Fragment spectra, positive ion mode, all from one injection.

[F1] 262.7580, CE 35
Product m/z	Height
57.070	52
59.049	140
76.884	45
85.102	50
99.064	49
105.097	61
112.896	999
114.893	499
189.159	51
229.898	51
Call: No annotation. It comes off at 1334 s.

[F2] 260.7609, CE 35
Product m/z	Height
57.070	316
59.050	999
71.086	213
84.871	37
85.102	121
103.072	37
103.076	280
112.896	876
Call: Not annotated. The spectrum may be mixed. It comes off at 1334 s.

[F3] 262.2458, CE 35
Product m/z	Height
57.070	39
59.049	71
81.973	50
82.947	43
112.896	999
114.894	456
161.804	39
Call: The ion is C15H33O3+. What was isolated is the M+1 isotope of that ion. The spectrum may be mixed. It comes off at 1334 s.

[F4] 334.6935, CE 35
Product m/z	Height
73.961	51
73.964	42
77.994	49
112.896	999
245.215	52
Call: Likely inorganic or metal-containing ion. It comes off at 1334 s.

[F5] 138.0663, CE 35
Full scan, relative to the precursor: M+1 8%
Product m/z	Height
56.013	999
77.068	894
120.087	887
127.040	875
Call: The ion is C6H8N3O+. Some main peaks are unassigned, so the spectrum may be mixed. It comes off at 1334 s.

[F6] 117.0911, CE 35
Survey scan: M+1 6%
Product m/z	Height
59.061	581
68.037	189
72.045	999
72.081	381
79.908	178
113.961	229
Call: Tentative composition C6H13O2+. Possibly formed in the source. Some main peaks are unassigned, so the spectrum may be mixed. It comes off at 1335 s.

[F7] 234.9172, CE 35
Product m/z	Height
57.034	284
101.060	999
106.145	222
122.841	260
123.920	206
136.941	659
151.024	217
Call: Neutral losses: H3PO4 to 136.941. The spectrum may be mixed. It comes off at 1335 s.

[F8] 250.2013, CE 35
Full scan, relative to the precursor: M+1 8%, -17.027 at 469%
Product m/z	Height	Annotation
54.897	52
57.034	999	C3H5O+
59.050	379	C3H7O+
67.040	60
81.070	90	C6H9+
135.178	59
157.123	216	C9H17O2+ loss of C3H11NO2
241.049	61
Call: C12H28NO4+; most likely C12H24O4 as [M+NH4]+. No structure assigned. It comes off at 1335 s.
Possible structures for C12H24O4 [M+NH4]+ (probability): 25% C=CCOCC(C)OCC(C)OCC(C)O | 10% 2-[2-(2-prop-2-enoxypropoxy)propoxy]propan-1-ol, C=CCOC(C)COC(C)COC(C)CO | 65% other

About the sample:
Species: Vibrio cholerae
Acquired on: Thermo Fusion Orbitrap
Study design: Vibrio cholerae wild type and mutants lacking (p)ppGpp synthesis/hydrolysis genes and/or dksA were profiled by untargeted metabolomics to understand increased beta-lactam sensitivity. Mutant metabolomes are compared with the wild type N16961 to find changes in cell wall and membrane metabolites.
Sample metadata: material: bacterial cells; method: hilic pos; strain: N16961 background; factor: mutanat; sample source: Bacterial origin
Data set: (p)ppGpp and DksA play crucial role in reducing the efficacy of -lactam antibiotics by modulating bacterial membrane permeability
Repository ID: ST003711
